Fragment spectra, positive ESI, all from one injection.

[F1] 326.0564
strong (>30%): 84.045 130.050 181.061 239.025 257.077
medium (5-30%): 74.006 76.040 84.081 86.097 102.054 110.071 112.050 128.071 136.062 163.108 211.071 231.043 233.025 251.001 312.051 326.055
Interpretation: Low-mass fragments fit 136.062 C5H6N5+, 128.071 C6H10NO2+, 112.050 C4H6N3O+, 110.071 C5H8N3+, 86.097 C5H12N+, 84.081 C5H10N+, 84.045 C4H6NO+, 76.040 C2H6NO2+. Commonly read as 110.071 (histidine immonium), 86.097 (leucine or isoleucine immonium), 84.045 (glutamate or glutamine fragment), though other structures fit. Formula: undetermined. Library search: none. Observed at 0.4 min.

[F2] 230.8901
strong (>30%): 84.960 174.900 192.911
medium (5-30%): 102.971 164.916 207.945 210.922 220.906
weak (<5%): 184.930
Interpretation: Reads as inorganic or metal-containing ion. Confidence 0.80. Observed at 3.2 min.

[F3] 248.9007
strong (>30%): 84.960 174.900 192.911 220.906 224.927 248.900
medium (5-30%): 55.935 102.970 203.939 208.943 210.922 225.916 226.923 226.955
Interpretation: Reads as inorganic or metal-containing ion. Confidence 0.80. Observed at 3.3 min.

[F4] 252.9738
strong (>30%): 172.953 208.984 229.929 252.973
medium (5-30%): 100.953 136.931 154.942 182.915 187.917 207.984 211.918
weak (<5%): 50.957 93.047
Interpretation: Reads as inorganic or metal-containing ion. Confidence 0.80. Observed at 0.7 min.

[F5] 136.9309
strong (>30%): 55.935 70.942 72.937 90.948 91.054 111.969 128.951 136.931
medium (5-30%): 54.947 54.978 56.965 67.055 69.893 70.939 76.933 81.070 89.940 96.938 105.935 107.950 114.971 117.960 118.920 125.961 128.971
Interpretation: Reads as inorganic or metal-containing ion. Confidence 0.65. Observed at 2.7 min.

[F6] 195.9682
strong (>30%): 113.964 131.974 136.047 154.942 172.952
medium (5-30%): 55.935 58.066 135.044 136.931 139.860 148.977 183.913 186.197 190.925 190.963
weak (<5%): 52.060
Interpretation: Reads as inorganic or metal-containing ion. Confidence 0.80. Observed at 2.2 min.

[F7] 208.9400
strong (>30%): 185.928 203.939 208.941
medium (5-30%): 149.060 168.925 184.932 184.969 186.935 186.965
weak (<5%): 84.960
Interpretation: Reads as inorganic or metal-containing ion. Confidence 0.80. Observed at 2.4 min.

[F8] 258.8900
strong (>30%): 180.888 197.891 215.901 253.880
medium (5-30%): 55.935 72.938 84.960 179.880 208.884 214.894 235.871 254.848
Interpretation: Reads as inorganic or metal-containing ion. Confidence 0.80. Observed at 0.2 min.

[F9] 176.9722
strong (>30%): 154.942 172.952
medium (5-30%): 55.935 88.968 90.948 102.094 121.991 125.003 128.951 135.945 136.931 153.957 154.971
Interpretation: Reads as inorganic or metal-containing ion. Confidence 0.80. Observed at 3.3 min.

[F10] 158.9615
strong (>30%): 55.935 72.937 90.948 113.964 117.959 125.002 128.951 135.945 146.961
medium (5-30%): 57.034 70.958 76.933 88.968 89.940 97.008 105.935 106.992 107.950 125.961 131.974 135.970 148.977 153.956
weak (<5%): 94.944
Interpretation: Reads as inorganic or metal-containing ion. Confidence 0.80. Observed at 3.3 min.

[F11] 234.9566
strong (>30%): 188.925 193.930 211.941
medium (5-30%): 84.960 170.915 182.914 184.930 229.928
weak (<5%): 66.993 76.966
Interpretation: Reads as inorganic or metal-containing ion. Confidence 0.80. Observed at 3.1 min.

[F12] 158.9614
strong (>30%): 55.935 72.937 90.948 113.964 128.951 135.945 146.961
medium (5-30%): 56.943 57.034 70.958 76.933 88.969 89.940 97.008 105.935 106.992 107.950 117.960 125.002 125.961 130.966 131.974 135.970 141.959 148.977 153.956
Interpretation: Reads as inorganic or metal-containing ion. Confidence 0.80. Observed at 2.3 min.

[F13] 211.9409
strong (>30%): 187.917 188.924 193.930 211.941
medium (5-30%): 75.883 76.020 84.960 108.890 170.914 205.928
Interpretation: Reads as inorganic or metal-containing ion. Confidence 0.80. Observed at 2.6 min.

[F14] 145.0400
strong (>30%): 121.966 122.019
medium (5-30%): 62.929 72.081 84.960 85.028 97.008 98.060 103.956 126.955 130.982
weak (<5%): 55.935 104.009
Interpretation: Formula: undetermined. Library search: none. Observed at 0.4 min.

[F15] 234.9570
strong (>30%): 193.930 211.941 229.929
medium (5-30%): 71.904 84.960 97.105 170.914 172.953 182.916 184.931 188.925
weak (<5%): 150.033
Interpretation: Reads as inorganic or metal-containing ion. Confidence 0.80. Observed at 2.3 min.

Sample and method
Sample origin: Mus musculus
Instrument: Q Exactive
Study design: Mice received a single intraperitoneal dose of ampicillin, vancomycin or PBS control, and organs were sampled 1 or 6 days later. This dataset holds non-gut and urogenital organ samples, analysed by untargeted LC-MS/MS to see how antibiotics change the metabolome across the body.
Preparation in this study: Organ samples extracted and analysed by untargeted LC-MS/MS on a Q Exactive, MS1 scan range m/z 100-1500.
Sample: material: lung; sex: female
Project: ABX 3D Mouse Plates 22-28
Tags: 3DMouse
